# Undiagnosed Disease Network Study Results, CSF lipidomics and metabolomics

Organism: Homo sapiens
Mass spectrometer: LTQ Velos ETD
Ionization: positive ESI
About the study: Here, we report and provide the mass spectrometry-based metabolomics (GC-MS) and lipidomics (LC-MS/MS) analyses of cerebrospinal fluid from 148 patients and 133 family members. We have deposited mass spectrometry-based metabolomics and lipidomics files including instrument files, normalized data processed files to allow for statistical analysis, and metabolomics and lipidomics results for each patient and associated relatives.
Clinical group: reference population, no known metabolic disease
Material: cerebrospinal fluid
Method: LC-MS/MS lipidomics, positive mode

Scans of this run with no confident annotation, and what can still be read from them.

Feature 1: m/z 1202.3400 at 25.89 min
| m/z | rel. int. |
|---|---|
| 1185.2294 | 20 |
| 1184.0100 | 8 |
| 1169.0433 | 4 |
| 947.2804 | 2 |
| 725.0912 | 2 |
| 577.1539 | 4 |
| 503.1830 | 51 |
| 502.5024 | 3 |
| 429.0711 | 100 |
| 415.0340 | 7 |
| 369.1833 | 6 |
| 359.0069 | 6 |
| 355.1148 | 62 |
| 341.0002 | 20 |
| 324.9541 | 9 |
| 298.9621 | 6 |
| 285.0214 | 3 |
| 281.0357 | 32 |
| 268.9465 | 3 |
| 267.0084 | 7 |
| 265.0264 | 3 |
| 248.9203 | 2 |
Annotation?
Reads as siloxane background ion. This scan alone may not settle the call. Estimated probability 0.92.

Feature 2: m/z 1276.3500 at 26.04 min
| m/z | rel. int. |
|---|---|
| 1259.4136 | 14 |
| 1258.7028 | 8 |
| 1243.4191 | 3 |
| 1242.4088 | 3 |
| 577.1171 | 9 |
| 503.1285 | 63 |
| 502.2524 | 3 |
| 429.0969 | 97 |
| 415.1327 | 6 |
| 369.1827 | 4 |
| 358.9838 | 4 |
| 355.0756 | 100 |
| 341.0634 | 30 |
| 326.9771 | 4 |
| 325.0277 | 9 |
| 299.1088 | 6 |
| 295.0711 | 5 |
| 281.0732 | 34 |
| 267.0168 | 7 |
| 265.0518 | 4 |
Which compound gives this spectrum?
Reads as siloxane background ion. This scan alone may not settle the call. Estimated probability 0.93.

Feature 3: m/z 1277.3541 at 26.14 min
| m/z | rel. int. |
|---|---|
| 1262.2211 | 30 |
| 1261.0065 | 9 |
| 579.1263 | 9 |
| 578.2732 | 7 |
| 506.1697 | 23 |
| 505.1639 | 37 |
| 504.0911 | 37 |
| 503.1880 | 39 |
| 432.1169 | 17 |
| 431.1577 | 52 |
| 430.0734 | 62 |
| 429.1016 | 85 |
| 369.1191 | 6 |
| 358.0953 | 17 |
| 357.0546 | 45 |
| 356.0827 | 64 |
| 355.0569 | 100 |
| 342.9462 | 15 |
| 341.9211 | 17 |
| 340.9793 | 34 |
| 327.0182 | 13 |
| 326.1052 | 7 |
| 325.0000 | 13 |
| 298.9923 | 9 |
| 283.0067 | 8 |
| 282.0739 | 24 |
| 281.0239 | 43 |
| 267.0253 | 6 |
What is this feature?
Reads as siloxane background ion. This scan alone may not settle the call. Estimated probability 0.93.

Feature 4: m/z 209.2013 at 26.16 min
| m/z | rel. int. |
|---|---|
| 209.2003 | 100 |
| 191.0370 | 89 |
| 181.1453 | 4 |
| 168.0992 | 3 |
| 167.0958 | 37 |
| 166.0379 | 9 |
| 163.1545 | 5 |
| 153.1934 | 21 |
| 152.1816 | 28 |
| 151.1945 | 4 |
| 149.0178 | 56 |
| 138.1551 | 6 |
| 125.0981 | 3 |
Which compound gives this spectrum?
Ion formula C13H25N2+; adduct and structure open. This scan alone may not settle the call.

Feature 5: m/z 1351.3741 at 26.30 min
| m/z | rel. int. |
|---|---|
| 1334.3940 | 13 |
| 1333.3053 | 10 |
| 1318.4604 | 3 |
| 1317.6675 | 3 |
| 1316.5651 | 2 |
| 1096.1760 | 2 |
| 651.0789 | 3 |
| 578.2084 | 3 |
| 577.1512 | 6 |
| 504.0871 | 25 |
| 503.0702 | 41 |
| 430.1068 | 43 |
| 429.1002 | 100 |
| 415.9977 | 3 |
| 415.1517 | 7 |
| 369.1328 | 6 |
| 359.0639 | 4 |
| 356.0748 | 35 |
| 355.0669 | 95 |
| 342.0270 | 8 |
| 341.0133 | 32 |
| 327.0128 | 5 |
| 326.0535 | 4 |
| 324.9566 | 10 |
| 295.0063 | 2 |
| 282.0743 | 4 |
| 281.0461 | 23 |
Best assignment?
Reads as siloxane background ion. This scan alone may not settle the call. Estimated probability 0.93.

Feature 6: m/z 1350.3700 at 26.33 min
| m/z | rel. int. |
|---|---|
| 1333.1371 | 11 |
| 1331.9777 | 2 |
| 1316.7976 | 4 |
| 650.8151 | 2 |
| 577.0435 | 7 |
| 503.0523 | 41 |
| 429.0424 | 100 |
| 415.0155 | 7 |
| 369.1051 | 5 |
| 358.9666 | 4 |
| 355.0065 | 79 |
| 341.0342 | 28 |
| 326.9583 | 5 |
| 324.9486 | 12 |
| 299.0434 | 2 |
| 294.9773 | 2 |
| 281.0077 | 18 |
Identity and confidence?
Reads as siloxane background ion. This scan alone may not settle the call. Estimated probability 0.93.

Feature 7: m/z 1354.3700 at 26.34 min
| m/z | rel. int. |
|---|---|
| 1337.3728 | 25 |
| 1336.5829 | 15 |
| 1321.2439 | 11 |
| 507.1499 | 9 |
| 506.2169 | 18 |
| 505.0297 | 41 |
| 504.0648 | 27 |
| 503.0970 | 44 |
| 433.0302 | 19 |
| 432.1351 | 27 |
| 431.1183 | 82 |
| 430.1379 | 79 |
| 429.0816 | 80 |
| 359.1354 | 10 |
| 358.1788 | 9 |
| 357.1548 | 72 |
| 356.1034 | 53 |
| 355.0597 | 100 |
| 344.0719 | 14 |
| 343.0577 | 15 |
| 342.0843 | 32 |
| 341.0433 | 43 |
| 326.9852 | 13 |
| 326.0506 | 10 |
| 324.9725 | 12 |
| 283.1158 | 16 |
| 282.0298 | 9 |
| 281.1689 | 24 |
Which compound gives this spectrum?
Reads as siloxane background ion. This scan alone may not settle the call. Estimated probability 0.93.

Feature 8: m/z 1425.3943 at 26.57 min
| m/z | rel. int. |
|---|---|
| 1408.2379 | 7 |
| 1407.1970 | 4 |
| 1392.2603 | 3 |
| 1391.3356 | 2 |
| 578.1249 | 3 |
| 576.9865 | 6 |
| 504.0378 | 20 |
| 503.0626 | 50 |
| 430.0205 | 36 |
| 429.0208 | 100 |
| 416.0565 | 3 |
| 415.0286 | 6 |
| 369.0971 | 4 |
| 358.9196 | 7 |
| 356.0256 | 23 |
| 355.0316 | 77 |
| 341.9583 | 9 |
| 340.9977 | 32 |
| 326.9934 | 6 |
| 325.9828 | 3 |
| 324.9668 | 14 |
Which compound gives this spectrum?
Reads as siloxane background ion. This scan alone may not settle the call. Estimated probability 0.93.

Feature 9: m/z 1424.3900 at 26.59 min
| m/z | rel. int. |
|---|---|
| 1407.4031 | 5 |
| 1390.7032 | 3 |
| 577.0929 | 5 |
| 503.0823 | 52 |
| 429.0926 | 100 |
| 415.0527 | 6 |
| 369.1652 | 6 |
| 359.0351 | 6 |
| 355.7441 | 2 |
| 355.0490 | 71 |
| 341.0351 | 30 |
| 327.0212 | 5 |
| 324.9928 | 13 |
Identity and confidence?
Reads as siloxane background ion. This scan alone may not settle the call. Estimated probability 0.93.

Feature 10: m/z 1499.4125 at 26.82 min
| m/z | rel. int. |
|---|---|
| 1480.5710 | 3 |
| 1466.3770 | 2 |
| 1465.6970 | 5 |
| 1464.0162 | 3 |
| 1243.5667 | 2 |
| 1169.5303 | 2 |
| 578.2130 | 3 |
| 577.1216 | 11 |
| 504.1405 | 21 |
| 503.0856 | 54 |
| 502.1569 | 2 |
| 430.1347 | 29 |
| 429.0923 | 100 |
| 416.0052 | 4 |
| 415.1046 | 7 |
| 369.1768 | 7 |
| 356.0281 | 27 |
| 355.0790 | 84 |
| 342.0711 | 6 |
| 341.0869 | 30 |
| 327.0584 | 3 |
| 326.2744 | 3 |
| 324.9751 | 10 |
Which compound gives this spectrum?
Reads as siloxane background ion. This scan alone may not settle the call. Estimated probability 0.93.

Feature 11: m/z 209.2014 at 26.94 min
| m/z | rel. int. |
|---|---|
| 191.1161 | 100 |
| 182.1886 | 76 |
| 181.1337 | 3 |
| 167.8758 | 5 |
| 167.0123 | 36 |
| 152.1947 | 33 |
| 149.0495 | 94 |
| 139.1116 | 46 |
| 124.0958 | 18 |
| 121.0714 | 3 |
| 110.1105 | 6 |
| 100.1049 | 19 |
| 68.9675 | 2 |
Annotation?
Ion formula C13H25N2+; adduct and structure open. This scan alone may not settle the call.

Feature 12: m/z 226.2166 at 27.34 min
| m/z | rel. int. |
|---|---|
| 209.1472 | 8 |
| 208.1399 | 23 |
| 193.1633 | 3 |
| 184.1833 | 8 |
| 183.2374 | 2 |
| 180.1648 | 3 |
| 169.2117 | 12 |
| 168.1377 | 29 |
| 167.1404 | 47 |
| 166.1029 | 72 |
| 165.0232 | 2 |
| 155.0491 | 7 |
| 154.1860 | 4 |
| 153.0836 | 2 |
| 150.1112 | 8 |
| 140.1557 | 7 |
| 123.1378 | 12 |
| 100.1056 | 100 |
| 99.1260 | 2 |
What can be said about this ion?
Tentative composition C14H28NO+. This scan alone may not settle the call.

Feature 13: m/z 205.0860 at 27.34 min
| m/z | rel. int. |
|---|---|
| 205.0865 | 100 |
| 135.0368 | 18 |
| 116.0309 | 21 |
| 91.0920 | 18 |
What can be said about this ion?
Tentative composition C12H13O3+.

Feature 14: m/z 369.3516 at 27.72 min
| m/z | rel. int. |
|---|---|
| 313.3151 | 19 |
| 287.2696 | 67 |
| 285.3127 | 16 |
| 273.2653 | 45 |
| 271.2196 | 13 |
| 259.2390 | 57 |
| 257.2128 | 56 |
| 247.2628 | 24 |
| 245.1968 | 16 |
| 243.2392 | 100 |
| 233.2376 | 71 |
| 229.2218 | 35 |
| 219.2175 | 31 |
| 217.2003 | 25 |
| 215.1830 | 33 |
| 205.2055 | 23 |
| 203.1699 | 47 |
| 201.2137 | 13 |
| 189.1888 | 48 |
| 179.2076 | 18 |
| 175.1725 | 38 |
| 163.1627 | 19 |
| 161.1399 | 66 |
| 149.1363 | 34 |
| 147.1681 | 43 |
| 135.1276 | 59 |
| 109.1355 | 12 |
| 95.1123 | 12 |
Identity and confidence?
Tentative composition C27H45+. This scan alone may not settle the call. Some main peaks are unassigned, so the spectrum may be mixed.

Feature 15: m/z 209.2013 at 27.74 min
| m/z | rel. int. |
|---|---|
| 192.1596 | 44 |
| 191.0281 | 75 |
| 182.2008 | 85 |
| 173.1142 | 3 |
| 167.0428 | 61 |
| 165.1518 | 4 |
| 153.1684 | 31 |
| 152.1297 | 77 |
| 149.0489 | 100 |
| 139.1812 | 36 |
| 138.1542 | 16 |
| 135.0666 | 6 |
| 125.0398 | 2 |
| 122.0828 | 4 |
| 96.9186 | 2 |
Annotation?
Tentative composition C13H25N2+. This scan alone may not settle the call.

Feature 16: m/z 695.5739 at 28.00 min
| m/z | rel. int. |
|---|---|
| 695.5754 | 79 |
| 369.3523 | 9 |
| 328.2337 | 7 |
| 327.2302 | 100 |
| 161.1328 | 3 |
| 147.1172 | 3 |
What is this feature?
Probably CE 20:4, C47H76O2, as [M+Na]+. Estimated probability 0.80.
Peak formulas, by exact mass: m/z 695.5754 C47H76NaO2+ (precursor); m/z 369.3523 C27H45+; m/z 327.2302 C20H32NaO2+

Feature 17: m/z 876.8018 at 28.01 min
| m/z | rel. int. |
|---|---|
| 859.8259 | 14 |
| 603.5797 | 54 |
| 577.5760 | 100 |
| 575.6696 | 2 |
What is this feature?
Ion formula C55H106NO6+; adduct and structure open. This scan alone may not settle the call.

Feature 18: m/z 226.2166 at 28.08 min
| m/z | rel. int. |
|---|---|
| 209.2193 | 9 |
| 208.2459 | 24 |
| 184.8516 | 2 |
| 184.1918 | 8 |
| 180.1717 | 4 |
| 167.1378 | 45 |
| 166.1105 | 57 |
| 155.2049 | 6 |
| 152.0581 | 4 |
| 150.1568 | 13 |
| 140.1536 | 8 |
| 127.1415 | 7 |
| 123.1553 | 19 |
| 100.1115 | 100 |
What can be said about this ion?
Tentative composition C14H28NO+.

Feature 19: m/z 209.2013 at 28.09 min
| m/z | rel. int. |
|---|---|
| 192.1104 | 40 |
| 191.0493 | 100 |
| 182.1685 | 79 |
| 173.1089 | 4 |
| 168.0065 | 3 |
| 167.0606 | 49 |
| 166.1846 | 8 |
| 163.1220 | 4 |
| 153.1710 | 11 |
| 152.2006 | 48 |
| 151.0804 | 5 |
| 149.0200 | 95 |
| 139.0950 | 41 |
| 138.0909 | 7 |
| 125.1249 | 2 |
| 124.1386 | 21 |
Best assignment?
Ion formula C13H25N2+; adduct and structure open. This scan alone may not settle the call.
